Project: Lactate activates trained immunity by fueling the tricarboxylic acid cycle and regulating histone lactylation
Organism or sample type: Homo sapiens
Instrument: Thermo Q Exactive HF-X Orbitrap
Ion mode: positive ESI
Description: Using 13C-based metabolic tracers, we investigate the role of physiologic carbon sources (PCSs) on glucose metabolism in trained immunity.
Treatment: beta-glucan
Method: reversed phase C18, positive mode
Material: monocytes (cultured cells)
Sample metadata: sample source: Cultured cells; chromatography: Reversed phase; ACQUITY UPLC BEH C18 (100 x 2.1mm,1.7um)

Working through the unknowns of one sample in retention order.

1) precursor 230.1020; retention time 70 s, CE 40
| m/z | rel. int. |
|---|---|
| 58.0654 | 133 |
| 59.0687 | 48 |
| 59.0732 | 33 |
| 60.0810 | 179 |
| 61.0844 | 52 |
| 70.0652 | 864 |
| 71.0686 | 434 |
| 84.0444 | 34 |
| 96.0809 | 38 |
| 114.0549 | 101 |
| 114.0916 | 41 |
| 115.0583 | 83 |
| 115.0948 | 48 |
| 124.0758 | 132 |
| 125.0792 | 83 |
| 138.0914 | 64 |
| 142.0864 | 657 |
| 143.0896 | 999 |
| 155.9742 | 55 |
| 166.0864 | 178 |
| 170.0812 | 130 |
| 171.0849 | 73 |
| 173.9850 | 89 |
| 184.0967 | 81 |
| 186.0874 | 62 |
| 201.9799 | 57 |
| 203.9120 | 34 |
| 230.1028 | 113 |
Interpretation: Tentative composition C10H16NO5+. The spectrum may be mixed.
Possible structures (probability): Malonylcarnitine, C[N+](C)(C)CC(CC(=O)[O-])OC(=O)CC(=O)O as [M+H-H2O]+ (0.07); CC(CC(=O)O)C(=O)N1CCCC1C(=O)O as [M+H]+ (0.04); none of these (0.89)

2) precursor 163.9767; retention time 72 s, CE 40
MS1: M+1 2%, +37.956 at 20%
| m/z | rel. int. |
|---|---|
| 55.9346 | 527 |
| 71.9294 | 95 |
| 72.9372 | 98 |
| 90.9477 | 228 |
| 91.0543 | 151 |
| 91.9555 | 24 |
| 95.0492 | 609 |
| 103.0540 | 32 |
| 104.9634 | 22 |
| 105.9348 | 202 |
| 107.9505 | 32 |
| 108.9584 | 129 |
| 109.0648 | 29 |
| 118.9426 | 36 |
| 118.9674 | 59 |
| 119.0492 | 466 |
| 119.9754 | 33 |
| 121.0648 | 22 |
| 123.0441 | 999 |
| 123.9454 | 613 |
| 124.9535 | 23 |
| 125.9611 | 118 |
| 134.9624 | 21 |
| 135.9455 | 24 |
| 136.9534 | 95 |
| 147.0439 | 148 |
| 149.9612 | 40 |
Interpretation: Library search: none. No formula scored well.

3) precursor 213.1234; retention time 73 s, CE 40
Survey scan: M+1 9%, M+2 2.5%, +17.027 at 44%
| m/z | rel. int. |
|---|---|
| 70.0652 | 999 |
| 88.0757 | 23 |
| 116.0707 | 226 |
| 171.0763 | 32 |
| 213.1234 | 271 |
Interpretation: [M+H]+ of C10H16N2O3; a weak lead is Pro-Pro, O=C(O)C1CCCN1C(=O)C1CCCN1 or something close to it. Likely class: Carboxylic acids and derivatives.
Possible structures for C10H16N2O3 [M+H]+ (probability): Pro-Pro, O=C(O)C1CCCN1C(=O)C1CCCN1 (0.57); none of these (0.43)

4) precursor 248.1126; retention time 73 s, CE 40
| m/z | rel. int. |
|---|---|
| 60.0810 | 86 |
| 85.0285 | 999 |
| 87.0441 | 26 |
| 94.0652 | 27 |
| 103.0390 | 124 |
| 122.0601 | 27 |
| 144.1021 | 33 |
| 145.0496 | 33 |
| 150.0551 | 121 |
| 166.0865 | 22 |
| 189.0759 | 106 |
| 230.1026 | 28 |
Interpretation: Likely Malonylcarnitine, C[N+](C)(C)CC(CC(=O)[O-])OC(=O)CC(=O)O (C10H17NO6, [M+H]+). Likely class: Fatty Acyls. The spectrum may be mixed.
Possible structures for C10H17NO6 [M+H]+ (probability): Malonylcarnitine, C[N+](C)(C)CC(CC(=O)[O-])OC(=O)CC(=O)O (0.80); none of these (0.20)

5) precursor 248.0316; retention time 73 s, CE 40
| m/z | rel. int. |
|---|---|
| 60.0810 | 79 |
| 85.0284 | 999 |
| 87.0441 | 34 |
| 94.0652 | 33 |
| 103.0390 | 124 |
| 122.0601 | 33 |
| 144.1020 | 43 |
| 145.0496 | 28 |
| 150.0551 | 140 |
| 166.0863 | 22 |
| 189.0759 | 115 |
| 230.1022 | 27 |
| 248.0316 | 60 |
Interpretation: Tentatively Pyridoxal 5'-phosphate, Cc1ncc(COP(=O)(O)O)c(C=O)c1O (C8H10NO6P, [M+H]+). Likely class: Pyridines and derivatives. The spectrum may be mixed.
Possible structures for C8H10NO6P [M+H]+ (probability): Pyridoxal 5'-phosphate, Cc1ncc(COP(=O)(O)O)c(C=O)c1O (0.66); none of these (0.34)

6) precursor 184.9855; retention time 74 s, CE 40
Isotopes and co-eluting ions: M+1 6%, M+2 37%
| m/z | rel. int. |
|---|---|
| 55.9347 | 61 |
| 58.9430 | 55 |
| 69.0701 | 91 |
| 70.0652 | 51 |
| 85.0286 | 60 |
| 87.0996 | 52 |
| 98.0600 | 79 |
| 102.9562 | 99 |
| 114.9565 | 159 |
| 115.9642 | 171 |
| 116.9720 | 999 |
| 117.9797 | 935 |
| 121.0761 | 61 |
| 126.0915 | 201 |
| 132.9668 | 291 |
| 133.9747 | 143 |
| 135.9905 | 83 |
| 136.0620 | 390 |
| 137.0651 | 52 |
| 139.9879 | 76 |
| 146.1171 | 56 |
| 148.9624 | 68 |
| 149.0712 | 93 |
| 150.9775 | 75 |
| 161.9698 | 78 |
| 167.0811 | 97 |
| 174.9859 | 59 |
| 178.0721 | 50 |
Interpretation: Reads as inorganic or metal-containing ion. A better scan would help confirm this.

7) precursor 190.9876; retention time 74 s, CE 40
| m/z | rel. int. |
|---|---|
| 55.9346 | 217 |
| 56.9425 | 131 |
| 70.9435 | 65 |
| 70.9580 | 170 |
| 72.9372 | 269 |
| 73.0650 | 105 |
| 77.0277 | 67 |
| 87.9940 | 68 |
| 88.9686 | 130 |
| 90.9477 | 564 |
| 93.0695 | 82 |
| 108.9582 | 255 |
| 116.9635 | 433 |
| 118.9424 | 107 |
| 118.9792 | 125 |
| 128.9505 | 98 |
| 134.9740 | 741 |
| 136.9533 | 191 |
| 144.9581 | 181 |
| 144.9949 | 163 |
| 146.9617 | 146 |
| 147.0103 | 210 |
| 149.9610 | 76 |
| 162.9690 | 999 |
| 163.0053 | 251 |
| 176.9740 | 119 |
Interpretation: Reads as inorganic or metal-containing ion. The spectrum may be mixed.

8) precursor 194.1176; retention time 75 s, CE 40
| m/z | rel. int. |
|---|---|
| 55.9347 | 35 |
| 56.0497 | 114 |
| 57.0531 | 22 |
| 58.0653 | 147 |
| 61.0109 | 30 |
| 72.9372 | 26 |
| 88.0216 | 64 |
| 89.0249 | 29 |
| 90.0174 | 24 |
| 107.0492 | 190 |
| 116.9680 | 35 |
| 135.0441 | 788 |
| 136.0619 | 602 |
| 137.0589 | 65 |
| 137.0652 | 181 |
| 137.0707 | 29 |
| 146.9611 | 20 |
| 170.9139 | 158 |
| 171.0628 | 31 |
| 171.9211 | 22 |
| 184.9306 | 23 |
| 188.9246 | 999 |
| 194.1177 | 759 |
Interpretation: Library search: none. No formula scored well. Losses from the precursor: C3H9N to 135.0441. By mass alone: 107.0492 C7H7O+, 58.0653 C3H8N+, 56.0497 C3H6N+. The spectrum may be mixed.

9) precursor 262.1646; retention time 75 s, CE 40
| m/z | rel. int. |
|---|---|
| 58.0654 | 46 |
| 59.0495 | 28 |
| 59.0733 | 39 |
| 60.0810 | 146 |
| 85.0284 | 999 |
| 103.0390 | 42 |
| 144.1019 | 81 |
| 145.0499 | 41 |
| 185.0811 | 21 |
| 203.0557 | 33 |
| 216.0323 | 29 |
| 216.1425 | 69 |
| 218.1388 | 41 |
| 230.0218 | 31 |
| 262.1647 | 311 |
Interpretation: Tentatively the lipid CAR 5:0;O (C12H23NO5, [M+H]+). The spectrum may be mixed.

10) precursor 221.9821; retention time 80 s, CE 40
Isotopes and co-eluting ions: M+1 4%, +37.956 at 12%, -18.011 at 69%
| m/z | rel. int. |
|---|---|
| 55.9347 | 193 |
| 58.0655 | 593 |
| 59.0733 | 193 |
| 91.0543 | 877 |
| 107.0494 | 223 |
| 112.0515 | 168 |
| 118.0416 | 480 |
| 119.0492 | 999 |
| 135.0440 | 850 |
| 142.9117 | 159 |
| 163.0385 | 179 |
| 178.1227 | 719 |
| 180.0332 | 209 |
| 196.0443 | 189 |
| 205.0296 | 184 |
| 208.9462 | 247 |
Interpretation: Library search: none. No formula scored well.

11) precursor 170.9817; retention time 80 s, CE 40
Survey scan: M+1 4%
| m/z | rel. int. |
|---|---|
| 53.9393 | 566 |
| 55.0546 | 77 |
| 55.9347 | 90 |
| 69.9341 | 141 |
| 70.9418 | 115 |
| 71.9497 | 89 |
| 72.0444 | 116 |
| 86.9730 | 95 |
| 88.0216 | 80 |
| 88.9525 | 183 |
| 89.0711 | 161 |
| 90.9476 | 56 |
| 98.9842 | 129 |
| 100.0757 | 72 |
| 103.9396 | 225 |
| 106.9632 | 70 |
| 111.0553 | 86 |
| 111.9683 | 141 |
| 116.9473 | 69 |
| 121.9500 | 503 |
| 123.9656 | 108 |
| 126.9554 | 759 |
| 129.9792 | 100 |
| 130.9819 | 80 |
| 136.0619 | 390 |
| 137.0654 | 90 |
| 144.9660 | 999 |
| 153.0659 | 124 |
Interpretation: Reads as inorganic or metal-containing ion.

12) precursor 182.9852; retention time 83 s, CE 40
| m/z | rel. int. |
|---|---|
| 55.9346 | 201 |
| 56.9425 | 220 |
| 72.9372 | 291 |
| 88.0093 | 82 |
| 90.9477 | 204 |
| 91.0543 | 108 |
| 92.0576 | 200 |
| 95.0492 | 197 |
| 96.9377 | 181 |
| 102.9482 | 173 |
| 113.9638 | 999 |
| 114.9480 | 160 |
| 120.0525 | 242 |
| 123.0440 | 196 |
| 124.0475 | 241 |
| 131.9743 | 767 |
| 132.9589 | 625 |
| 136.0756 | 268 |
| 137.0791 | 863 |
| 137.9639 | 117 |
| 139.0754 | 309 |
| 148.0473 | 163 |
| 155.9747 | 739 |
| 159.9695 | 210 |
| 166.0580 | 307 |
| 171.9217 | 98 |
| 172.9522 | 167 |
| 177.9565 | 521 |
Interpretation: Reads as inorganic or metal-containing ion. A better scan would help confirm this. The spectrum may be mixed.

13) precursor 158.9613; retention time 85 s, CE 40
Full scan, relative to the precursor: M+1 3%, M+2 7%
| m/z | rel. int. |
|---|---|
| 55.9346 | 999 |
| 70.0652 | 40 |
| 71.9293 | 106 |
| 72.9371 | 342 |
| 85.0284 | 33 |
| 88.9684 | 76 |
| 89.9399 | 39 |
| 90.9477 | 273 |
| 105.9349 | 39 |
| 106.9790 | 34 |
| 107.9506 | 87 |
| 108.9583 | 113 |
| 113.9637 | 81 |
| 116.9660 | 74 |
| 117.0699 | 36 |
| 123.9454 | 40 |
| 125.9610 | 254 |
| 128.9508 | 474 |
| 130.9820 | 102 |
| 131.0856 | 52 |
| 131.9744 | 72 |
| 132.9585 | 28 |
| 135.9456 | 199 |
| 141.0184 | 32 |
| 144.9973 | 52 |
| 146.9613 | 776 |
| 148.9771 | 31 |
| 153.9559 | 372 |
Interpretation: Reads as inorganic or metal-containing ion.

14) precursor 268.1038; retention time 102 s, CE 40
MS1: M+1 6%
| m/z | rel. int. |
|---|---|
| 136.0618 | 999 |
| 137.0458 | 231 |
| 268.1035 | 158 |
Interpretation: C10H14N5O4+; most likely C10H13N5O4 as [M+H]+. No structure assigned.
Possible structures for C10H13N5O4 [M+H]+ (probability): Adenosine, Nc1ncnc2c1ncn2C1OC(CO)C(O)C1O (0.32); none of these (0.68)

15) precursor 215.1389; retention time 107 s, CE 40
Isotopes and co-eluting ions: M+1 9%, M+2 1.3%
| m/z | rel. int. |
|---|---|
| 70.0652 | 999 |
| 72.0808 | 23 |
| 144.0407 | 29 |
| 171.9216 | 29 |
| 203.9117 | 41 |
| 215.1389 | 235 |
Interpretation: C10H19N2O3+; most likely C10H18N2O3 as [M+H]+. No structure assigned. Likely class: Carboxylic acids and derivatives. A better scan would help confirm this.
Possible structures for C10H18N2O3 [M+H]+ (probability): H-Pro-Val-OH, CC(C)C(NC(=O)C1CCCN1)C(=O)O (0.19); none of these (0.81)

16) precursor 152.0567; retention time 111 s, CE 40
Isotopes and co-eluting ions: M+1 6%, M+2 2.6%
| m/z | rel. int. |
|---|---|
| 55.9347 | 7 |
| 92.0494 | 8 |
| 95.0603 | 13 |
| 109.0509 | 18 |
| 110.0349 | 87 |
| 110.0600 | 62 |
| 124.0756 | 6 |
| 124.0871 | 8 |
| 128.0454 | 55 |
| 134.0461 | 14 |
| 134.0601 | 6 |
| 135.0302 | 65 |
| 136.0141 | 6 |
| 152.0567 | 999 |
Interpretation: Ion formula C5H6N5O+; adduct and structure open. A better scan would help confirm this.

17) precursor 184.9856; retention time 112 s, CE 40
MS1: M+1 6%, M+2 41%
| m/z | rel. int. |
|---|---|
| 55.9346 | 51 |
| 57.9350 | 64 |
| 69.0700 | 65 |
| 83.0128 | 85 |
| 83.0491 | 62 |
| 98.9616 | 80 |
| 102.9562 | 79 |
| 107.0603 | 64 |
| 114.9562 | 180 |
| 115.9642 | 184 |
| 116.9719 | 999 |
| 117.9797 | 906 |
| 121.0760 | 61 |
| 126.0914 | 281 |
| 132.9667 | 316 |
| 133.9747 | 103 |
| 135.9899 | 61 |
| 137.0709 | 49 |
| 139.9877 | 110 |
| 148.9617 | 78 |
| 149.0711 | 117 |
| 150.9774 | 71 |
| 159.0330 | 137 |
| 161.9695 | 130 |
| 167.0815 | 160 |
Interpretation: Reads as inorganic or metal-containing ion.

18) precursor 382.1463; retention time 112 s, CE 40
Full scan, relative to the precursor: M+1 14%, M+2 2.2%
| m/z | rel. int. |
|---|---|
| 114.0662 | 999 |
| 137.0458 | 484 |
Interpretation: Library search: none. Formula candidates: C14H20N7O6+ (score 0.25, explains 83%). By mass alone: 137.0458 C5H5N4O+, 114.0662 C4H8N3O+.

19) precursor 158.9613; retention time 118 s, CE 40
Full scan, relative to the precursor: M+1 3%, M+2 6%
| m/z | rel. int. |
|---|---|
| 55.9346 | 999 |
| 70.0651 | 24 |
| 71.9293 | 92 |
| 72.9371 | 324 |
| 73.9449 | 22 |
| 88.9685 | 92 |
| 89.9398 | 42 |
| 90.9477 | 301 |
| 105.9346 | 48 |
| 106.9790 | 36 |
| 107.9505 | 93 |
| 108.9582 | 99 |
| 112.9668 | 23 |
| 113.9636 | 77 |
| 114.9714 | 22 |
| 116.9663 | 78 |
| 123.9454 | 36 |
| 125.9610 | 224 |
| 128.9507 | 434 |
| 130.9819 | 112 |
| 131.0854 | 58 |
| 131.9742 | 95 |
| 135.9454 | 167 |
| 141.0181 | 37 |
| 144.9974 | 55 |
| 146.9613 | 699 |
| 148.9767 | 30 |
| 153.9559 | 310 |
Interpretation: Reads as inorganic or metal-containing ion.
